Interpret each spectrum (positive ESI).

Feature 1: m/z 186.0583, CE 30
186.058: 100 [C8H12NO2S+ (precursor)]
106.065: 6 [C7H8N+ loss of CH4O2S]
168.048: 3 [C8H10NOS+ loss of H2O]
93.058: 1 [C6H7N+•]
Call: Ion formula probably C8H12NO2S+. The call may need more than this one scan. Elutes at 20 s.

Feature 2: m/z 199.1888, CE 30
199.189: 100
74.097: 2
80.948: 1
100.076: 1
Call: The ion is C12H24NO+. What was isolated is the M+1 isotope of that ion. Elutes at 20 s.

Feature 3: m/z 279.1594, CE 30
149.024: 100 [C8H5O3+ loss of C8H18O]
80.948: 10
205.086: 3
Call: Tentatively Dibutyl phthalate, CCCCOC(=O)c1ccccc1C(=O)OCCCC or a related isomer (C16H22O4, [M+H]+). Class: Benzene and substituted derivatives. Elutes at 21 s.
Possible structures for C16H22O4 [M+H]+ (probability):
  Dibutyl phthalate, CCCCOC(=O)c1ccccc1C(=O)OCCCC: 47%
  Diisobutyl phthalate, CC(C)COC(=O)c1ccccc1C(=O)OCC(C)C: 6%
  Octyl hydrogen phthalate, CCCCCCCCOC(=O)c1ccccc1C(=O)O: 4%
  Butyl isobutyl phthalate, CCCCOC(=O)c1ccccc1C(=O)OCC(C)C: 4%
  other: 39%

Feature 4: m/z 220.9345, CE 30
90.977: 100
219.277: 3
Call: Reads as inorganic or metal-containing ion. A better scan would help confirm this. Elutes at 21 s.

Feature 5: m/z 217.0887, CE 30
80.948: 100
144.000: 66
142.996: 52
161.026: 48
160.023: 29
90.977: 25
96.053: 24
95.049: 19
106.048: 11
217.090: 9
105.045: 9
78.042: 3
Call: Neutral losses: C4H8 to 161.026. Small ions: 95.049 C6H7O+. Elutes at 22 s.

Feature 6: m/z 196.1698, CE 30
196.170: 100 [C12H22NO+ (precursor)]
132.048: 1
84.045: 1 [C4H6NO+ loss of C8H16]
95.086: 1 [C7H11+ loss of C5H11NO]
81.070: 1 [C6H9+ loss of C6H13NO]
Call: The ion is C12H22NO+. Elutes at 22 s.

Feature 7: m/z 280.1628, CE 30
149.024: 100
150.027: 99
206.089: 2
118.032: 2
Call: Tentatively Dibutyl phthalate, CCCCOC(=O)c1ccccc1C(=O)OCCCC or a related isomer (C16H22O4, [M+H]+). Class: Benzene and substituted derivatives. What was isolated is the M+1 isotope of that ion. Elutes at 22 s.

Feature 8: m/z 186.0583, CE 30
186.058: 100 [C8H12NO2S+ (precursor)]
106.065: 6 [C7H8N+ loss of CH4O2S]
168.048: 2 [C8H10NOS+ loss of H2O]
93.057: 1 [C6H7N+•]
Call: Ion formula probably C8H12NO2S+. The call may need more than this one scan. Elutes at 23 s.

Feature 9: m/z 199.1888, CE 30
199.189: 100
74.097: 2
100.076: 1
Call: The ion is C12H24NO+. What was isolated is the M+1 isotope of that ion. Elutes at 23 s.

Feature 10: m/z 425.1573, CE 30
425.156: 100 [C22H26NaO7+ (precursor)]
263.032: 2 [C14H8NaO4+ loss of C8H18O3]
218.857: 2
Call: Ion formula probably C22H26NaO7+. A better scan would help confirm this. The spectrum may be mixed. Elutes at 25 s.

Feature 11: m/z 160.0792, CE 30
96.081: 100 [C6H10N+ loss of CH4OS]
160.079: 88 [C7H14NOS+ (precursor)]
145.052: 18
115.058: 17 [C6H11S+ loss of CH3NO]
95.049: 15 [C6H7O+ loss of CH7NS]
79.054: 13 [C6H7+ loss of CH7NOS]
117.057: 8
70.065: 6 [C4H8N+ loss of C3H6OS]
128.050: 5
142.996: 4
143.053: 3
112.076: 3
105.045: 3
74.990: 2
146.060: 2
Call: Ion formula probably C7H14NOS+. The call may need more than this one scan. Elutes at 26 s.
Possible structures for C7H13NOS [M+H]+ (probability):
  6-methylsulfinylhexanenitrile, C[S+]([O-])CCCCCC#N: 44%
  6-(methylthio)hexanenitrile oxide, CSCCCCCC#[N+][O-]: 5%
  other: 51%

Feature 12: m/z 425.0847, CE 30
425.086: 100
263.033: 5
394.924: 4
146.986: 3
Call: Ion formula probably C20H18NaO9+. A better scan would help confirm this. Elutes at 26 s.

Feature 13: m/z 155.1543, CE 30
155.154: 100 [C9H19N2+ (precursor)]
73.076: 23 [C3H9N2+ loss of C6H10]
83.086: 3 [C6H11+ loss of C3H8N2]
109.101: 2 [C8H13+ loss of CH6N2]
95.086: 1 [C7H11+ loss of C2H8N2]
95.049: 1
Call: C9H19N2+; most likely C9H18N2 as [M+H]+. No structure assigned. Elutes at 29 s.
Possible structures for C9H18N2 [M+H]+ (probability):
  1-cyclohexylpyrazolidine, C1CCC(N2CCCN2)CC1: 7%
  N'-cyclohexyl-N,N-dimethylmethanimidamide, CN(C)C=NC1CCCCC1: 5%
  other: 88%

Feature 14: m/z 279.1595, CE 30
149.024: 100 [C8H5O3+ loss of C8H18O]
205.086: 2
Call: Tentatively Dibutyl phthalate, CCCCOC(=O)c1ccccc1C(=O)OCCCC or a related isomer (C16H22O4, [M+H]+). Class: Benzene and substituted derivatives. Elutes at 29 s.
Possible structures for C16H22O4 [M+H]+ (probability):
  Dibutyl phthalate, CCCCOC(=O)c1ccccc1C(=O)OCCCC: 47%
  Diisobutyl phthalate, CC(C)COC(=O)c1ccccc1C(=O)OCC(C)C: 5%
  Octyl hydrogen phthalate, CCCCCCCCOC(=O)c1ccccc1C(=O)O: 4%
  Butyl isobutyl phthalate, CCCCOC(=O)c1ccccc1C(=O)OCC(C)C: 3%
  other: 41%

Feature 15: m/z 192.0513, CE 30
128.053: 100 [C6H10NS+ loss of CH4OS]
192.051: 24 [C7H14NOS2+ (precursor)]
133.068: 21 [C6H13OS+ loss of CHNS]
84.081: 2
71.991: 2
Call: [M+H]+ of C7H13NOS2, probably 1-isothiocyanato-5-(methylsulfinyl)pentane, C[S+]([O-])CCCCCN=C=S. Class: Sulfoxides. Elutes at 31 s.
Possible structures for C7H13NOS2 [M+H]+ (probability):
  1-isothiocyanato-5-(methylsulfinyl)pentane, C[S+]([O-])CCCCCN=C=S: 74%
  other: 26%

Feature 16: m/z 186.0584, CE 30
186.058: 100 [C8H12NO2S+ (precursor)]
106.065: 6 [C7H8N+ loss of CH4O2S]
168.048: 2 [C8H10NOS+ loss of H2O]
93.058: 1 [C6H7N+•]
Call: Ion formula probably C8H12NO2S+. The call may need more than this one scan. Elutes at 32 s.

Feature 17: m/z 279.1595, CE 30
149.024: 100 [C8H5O3+ loss of C8H18O]
205.086: 2
Call: Tentatively Dibutyl phthalate, CCCCOC(=O)c1ccccc1C(=O)OCCCC or a related isomer (C16H22O4, [M+H]+). Class: Benzene and substituted derivatives. Elutes at 32 s.
Possible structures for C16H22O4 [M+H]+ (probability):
  Dibutyl phthalate, CCCCOC(=O)c1ccccc1C(=O)OCCCC: 47%
  Diisobutyl phthalate, CC(C)COC(=O)c1ccccc1C(=O)OCC(C)C: 8%
  Octyl hydrogen phthalate, CCCCCCCCOC(=O)c1ccccc1C(=O)O: 6%
  Butyl isobutyl phthalate, CCCCOC(=O)c1ccccc1C(=O)OCC(C)C: 3%
  other: 36%

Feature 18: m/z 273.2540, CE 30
228.196: 100 [C13H26NO2+ loss of C2H7N]
175.149: 35
193.159: 26
211.169: 20
148.076: 18
95.086: 18 [C7H11+ loss of C8H22N2O2]
109.101: 17 [C8H13+ loss of C7H20N2O2]
229.180: 10
120.081: 9 [C8H10N+ loss of C7H23NO2]
83.085: 9 [C6H11+ loss of C9H22N2O2]
81.070: 8 [C6H9+ loss of C9H24N2O2]
255.176: 7
219.267: 4
133.101: 4
90.977: 3
228.170: 3
97.102: 3
147.117: 3
Call: Ion formula probably C15H33N2O2+. This ion alone may not settle the call. Elutes at 32 s.

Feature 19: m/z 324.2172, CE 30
149.024: 100 [C8H5O3+ loss of C10H25NO]
219.270: 10
319.087: 8
205.085: 7
230.245: 5
312.816: 4
255.827: 4
Call: Ion formula probably C18H30NO4+. Class: Benzene and substituted derivatives. Elutes at 33 s.

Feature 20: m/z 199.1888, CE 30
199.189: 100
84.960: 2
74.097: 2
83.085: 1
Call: The ion is C12H24NO+. What was isolated is the M+1 isotope of that ion. Elutes at 33 s.

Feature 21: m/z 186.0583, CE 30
186.058: 100 [C8H12NO2S+ (precursor)]
106.065: 6 [C7H8N+ loss of CH4O2S]
168.048: 2 [C8H10NOS+ loss of H2O]
93.057: 1 [C6H7N+•]
Call: Ion formula probably C8H12NO2S+. The call may need more than this one scan. Elutes at 34 s.

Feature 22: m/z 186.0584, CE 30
186.058: 100 [C8H12NO2S+ (precursor)]
106.065: 6 [C7H8N+ loss of CH4O2S]
168.048: 2 [C8H10NOS+ loss of H2O]
93.057: 1 [C6H7N+•]
Call: Ion formula probably C8H12NO2S+. The call may need more than this one scan. Elutes at 37 s.

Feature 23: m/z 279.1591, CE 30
149.024: 100 [C8H5O3+ loss of C8H18O]
234.099: 3
205.086: 3
80.948: 2
219.058: 2
Call: Tentatively Dibutyl phthalate, CCCCOC(=O)c1ccccc1C(=O)OCCCC or a related isomer (C16H22O4, [M+H]+). Class: Benzene and substituted derivatives. Elutes at 37 s.
Possible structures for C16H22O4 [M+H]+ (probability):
  Dibutyl phthalate, CCCCOC(=O)c1ccccc1C(=O)OCCCC: 50%
  Diisobutyl phthalate, CC(C)COC(=O)c1ccccc1C(=O)OCC(C)C: 17%
  other: 33%

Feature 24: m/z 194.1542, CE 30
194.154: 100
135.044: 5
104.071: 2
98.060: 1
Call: The ion is C12H20NO+. This ion alone may not settle the call. Elutes at 37 s.

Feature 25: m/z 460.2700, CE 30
119.086: 100 [C9H11+]
135.081: 26 [C9H11O+]
415.211: 10 [C24H31O6+ loss of C2H7N]
281.138: 6 [C15H21O5+ loss of C11H17NO]
129.055: 4
107.086: 4
Call: Ion formula probably C26H38NO6+. A better scan would help confirm this. Elutes at 38 s.

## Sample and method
Organism or sample type: Arabidopsis thaliana
Mass spectrometer: Thermo Q Exactive HF hybrid Orbitrap
Sample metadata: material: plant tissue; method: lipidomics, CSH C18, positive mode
Title: Arabidopsis Nit1 knockout metabolomics
